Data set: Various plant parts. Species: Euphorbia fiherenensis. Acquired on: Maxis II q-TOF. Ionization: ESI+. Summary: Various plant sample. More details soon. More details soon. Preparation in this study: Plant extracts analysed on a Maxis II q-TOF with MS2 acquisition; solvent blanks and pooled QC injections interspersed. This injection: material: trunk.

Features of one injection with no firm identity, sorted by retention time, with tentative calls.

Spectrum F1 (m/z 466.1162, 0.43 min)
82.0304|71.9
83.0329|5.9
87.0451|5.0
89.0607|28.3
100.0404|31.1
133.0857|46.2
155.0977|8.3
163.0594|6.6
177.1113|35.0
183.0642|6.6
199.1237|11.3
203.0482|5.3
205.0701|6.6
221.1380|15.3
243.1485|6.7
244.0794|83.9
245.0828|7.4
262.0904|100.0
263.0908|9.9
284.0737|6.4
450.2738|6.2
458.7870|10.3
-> Small ions: 100.0404 C4H6NO2+, 89.0607 C4H9O2+, 82.0304 C4H4NO+. Possible markers: 89.0607 (polyethylene glycol unit). Candidate ion formulas, none certain: C17H24NO14+ 0.24.

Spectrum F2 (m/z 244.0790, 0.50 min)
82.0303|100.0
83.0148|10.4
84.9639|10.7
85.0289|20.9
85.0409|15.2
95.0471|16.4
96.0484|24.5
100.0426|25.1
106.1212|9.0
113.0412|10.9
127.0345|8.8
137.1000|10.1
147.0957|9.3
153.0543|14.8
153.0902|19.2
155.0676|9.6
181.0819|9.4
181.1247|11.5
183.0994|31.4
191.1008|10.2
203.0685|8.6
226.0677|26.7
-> Losses from the precursor: H2O to 226.0677. Small ions: 85.0409 C3H5N2O+, 85.0289 C4H5O2+, 82.0303 C4H4NO+.

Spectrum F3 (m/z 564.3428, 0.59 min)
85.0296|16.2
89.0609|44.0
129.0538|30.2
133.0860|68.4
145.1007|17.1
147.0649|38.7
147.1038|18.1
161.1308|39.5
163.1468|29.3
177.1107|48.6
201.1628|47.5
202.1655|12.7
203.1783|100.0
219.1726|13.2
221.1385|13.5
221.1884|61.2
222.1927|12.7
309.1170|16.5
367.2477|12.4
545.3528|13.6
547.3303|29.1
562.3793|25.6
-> Small ions: 89.0609 C4H9O2+, 85.0296 C4H5O2+. Possible markers: 89.0609 (polyethylene glycol unit).

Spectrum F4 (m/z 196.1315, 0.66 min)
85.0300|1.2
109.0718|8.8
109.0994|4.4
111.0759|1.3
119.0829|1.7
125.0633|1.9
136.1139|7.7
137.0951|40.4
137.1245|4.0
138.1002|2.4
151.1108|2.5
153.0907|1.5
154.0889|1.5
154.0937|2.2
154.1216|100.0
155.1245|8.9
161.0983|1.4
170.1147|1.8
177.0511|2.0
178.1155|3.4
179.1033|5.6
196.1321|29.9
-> Ion formula probably C11H18NO2+. This scan alone may not settle the call. Estimated probability 0.90.
Fragment ions: m/z 109.0994 C8H13+ (loss of C3H5NO2); m/z 137.0951 C9H13O+ (loss of C2H5NO); m/z 154.1216 C9H16NO+ (loss of C2H2O); m/z 196.1321 C11H18NO2+ (precursor)

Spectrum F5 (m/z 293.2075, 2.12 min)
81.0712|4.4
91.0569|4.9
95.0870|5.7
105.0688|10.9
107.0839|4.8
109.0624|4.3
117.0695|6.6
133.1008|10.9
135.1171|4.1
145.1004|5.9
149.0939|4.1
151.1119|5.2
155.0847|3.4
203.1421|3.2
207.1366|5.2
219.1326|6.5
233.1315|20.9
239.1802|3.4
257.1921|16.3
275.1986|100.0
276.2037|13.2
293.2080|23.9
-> Ion C18H29O3+, likely [M+H]+ of C18H28O3; structure open. Estimated probability 0.80.
Possible structures for C18H28O3 [M+H]+ (probability): 10-OPDA, CCC=CCC1C=CC(=O)C1CCCCCCCC(=O)O: 0.10; 8-[3-oxo-2-[(E)-pent-2-enyl]cyclopenten-1-yl]octanoic acid, CCC=CCC1=C(CCCCCCCC(=O)O)CCC1=O: 0.10; something else: 0.80
Fragment ions: m/z 81.0712 C6H9+; m/z 95.0870 C7H11+; m/z 105.0688 C8H9+; m/z 107.0839 C8H11+; m/z 117.0695 C9H9+; m/z 133.1008 C10H13+; m/z 135.1171 C10H15+; m/z 145.1004 C11H13+; m/z 149.0939 C10H13O+; m/z 151.1119 C10H15O+; m/z 207.1366 C13H19O2+ (loss of C5H10O); m/z 257.1921 C18H25O+ (loss of 2 H2O); m/z 275.1986 C18H27O2+ (loss of H2O); m/z 293.2080 C18H29O3+ (precursor)

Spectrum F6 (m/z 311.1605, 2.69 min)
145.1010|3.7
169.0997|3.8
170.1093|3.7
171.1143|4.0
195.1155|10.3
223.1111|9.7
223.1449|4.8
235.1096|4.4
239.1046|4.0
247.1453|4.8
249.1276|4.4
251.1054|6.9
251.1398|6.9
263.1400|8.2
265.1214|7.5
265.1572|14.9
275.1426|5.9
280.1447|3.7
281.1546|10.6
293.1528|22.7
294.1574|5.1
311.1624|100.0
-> Losses from the precursor: CH2O2 to 265.1572, C2H4O2 to 251.1398, CH2O2 + H2O to 247.1453. Candidate ion formulas, none certain: C20H23O3+ 0.81. Under C20H23O3+: assigned ions: 293.1528 C20H21O2+, 281.1546 C19H21O2+, 275.1426 C20H19O+, 265.1572 C19H21O+, 265.1214 C18H17O2+, 263.1400 C19H19O+, 251.1398 C18H19O+, 251.1054 C17H15O2+, 249.1276 C18H17O+, 247.1453 C19H19+, 239.1046 C16H15O2+, 235.1096 C17H15O+, 223.1111 C16H15O+, 195.1155 C15H15+, 169.0997 C13H13+, 145.1010 C11H13+.

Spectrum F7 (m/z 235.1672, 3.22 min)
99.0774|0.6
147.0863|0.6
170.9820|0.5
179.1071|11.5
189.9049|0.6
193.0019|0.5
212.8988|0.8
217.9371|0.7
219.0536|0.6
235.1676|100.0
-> Candidate ion formulas, none certain: C15H23O2+ 0.16.

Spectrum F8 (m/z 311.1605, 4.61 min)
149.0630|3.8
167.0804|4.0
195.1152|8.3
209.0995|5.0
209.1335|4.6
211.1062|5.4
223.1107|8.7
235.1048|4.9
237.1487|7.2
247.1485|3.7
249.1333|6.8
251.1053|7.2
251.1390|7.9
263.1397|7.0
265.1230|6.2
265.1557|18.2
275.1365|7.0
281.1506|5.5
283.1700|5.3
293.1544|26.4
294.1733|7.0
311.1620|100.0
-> Ion formula probably C20H23O3+. This scan alone may not settle the call. Estimated probability 0.60.
Fragment ions: m/z 195.1152 C15H15+; m/z 209.1335 C16H17+; m/z 223.1107 C16H15O+ (loss of C4H8O2); m/z 247.1485 C19H19+ (loss of CH2O2 + H2O); m/z 251.1053 C17H15O2+ (loss of C3H8O); m/z 263.1397 C19H19O+ (loss of CH4O2); m/z 265.1230 C18H17O2+ (loss of C2H6O); m/z 265.1557 C19H21O+ (loss of CH2O2); m/z 281.1506 C19H21O2+ (loss of CH2O); m/z 283.1700 C19H23O2+ (loss of CO); m/z 293.1544 C20H21O2+ (loss of H2O); m/z 311.1620 C20H23O3+ (precursor)

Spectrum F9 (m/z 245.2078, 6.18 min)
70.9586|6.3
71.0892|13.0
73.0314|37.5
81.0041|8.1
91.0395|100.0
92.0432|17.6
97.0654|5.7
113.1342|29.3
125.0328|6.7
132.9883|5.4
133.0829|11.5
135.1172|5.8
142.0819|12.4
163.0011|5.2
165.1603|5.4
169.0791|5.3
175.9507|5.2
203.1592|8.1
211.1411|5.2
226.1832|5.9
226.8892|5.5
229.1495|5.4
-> Small ions: 113.1342 C8H17+.

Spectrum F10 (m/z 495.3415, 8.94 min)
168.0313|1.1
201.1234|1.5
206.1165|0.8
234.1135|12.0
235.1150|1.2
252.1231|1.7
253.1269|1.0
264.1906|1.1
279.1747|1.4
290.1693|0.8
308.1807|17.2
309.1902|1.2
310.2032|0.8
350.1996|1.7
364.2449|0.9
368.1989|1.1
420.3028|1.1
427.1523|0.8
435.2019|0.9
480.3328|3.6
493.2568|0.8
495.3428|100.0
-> Ion formula probably C30H48NaO4+. This ion alone may not settle the call.

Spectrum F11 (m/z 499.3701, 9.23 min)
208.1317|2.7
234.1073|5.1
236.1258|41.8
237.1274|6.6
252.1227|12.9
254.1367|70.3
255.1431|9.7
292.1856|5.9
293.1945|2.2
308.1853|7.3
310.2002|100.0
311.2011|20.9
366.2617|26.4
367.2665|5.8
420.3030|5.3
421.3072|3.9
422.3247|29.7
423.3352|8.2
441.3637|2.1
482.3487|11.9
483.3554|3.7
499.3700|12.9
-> Ion formula probably C30H52NaO4+. This ion alone may not settle the call. Some main peaks are unassigned, so the spectrum may be mixed.

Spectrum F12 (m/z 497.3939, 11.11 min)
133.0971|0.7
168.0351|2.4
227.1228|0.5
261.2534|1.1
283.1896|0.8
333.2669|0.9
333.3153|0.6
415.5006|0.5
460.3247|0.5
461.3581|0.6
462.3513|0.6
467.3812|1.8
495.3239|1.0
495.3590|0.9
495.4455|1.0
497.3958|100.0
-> Ion formula probably C31H54NaO3+. This ion alone may not settle the call.

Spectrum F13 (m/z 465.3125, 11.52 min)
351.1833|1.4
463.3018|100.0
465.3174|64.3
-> Ion formula probably C29H46KO2+. This ion alone may not settle the call.

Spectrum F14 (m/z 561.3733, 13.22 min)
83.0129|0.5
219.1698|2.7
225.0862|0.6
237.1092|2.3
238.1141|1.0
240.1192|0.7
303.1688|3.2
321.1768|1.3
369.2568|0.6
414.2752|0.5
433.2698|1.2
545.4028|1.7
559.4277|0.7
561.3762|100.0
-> Ion C31H54NaO7+, likely [M+Na]+ of C31H54O7; structure open. This ion alone may not settle the call. Estimated probability 0.70.
Fragment ions: m/z 83.0129 C4H3O2+; m/z 219.1698 C13H24NaO+; m/z 369.2568 C19H38NaO5+; m/z 561.3762 C31H54NaO7+ (precursor)

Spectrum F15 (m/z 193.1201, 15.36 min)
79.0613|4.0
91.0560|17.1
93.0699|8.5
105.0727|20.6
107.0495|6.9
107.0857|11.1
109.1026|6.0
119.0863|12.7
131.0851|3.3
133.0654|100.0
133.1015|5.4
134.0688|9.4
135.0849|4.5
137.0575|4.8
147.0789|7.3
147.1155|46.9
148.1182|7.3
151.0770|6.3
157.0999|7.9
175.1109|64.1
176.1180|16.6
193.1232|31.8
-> Composition C12H17O2+; not identified further. This scan alone may not settle the call. Estimated probability 0.96.
Possible structures for C12H16O2 [M+H]+ (probability): Senkyunolide A, CCCCC1OC(=O)C2=C1CCC=C2: 0.13; something else: 0.87
Fragment ions: m/z 93.0699 C7H9+; m/z 107.0495 C7H7O+ (loss of C5H10O); m/z 107.0857 C8H11+ (loss of C4H6O2); m/z 109.1026 C8H13+ (loss of C4H4O2); m/z 119.0863 C9H11+ (loss of C3H6O2); m/z 133.0654 C9H9O+ (loss of C3H8O); m/z 133.1015 C10H13+ (loss of C2H4O2); m/z 147.0789 C10H11O+ (loss of C2H6O); m/z 147.1155 C11H15+ (loss of CH2O2); m/z 157.0999 C12H13+ (loss of 2 H2O); m/z 175.1109 C12H15O+ (loss of H2O); m/z 193.1232 C12H17O2+ (precursor)

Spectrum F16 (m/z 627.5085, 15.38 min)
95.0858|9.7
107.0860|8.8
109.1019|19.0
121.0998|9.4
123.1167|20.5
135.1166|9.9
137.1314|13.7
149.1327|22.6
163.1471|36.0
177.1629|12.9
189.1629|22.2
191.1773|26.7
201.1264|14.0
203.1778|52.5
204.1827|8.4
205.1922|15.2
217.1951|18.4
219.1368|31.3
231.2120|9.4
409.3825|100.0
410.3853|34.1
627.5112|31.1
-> Small ions: 149.1327 C11H17+, 109.1019 C8H13+, 107.0860 C8H11+.

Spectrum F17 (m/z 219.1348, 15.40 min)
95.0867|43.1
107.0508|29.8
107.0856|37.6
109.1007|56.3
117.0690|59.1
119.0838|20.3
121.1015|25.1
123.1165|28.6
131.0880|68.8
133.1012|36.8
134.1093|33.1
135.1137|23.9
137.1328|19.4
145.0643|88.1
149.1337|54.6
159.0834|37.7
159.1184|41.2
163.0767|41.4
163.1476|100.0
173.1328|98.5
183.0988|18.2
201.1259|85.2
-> Small ions: 149.1337 C11H17+, 137.1328 C10H17+, 121.1015 C9H13+, 95.0867 C7H11+.

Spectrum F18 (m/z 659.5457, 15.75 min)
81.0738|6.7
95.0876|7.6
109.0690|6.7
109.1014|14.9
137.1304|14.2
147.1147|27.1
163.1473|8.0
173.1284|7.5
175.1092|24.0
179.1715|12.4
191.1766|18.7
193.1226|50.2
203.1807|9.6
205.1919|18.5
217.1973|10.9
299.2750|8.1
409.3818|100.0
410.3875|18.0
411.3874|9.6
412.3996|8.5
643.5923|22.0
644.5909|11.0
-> Small ions: 109.1014 C8H13+. Candidate ion formulas, none certain: C37H76N2O5P+ 0.12.

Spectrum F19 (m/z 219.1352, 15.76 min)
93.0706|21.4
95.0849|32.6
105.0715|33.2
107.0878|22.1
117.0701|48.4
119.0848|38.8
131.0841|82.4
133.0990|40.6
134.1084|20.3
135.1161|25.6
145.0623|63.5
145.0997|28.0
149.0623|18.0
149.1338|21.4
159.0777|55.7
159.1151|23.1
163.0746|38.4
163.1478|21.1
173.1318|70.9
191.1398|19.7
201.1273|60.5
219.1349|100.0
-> Losses from the precursor: CO to 191.1398, C2H4O2 to 159.1151. Small ions: 149.1338 C11H17+, 93.0706 C7H9+. Candidate ion formulas, none certain: C12H20NaO2+ 0.14. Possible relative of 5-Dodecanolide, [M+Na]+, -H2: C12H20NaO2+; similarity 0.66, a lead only.

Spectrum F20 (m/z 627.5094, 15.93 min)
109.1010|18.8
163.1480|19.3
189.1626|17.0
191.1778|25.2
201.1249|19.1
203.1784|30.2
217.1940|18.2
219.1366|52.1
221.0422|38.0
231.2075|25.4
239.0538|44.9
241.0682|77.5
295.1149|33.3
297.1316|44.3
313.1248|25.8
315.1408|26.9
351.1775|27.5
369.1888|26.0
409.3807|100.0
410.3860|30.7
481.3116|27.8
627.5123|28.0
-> No confident match or formula.

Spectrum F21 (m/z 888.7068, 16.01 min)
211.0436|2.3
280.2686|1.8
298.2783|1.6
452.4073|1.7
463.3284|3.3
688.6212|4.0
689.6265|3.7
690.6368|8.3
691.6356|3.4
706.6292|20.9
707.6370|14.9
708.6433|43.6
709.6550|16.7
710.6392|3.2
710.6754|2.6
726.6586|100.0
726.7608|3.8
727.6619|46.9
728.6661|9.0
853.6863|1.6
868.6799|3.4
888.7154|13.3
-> Losses from the precursor: C6H10O5 to 726.6586, C6H12O6 to 708.6433.

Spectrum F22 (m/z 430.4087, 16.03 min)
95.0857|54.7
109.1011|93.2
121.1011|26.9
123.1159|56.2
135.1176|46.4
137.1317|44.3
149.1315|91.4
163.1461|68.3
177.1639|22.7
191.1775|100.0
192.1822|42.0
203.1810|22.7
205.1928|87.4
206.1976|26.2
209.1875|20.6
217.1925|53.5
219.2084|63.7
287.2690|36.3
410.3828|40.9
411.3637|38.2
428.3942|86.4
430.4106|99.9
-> Small ions: 135.1176 C10H15+. Candidate ion formulas, none certain: C29H52NO+ 0.19.
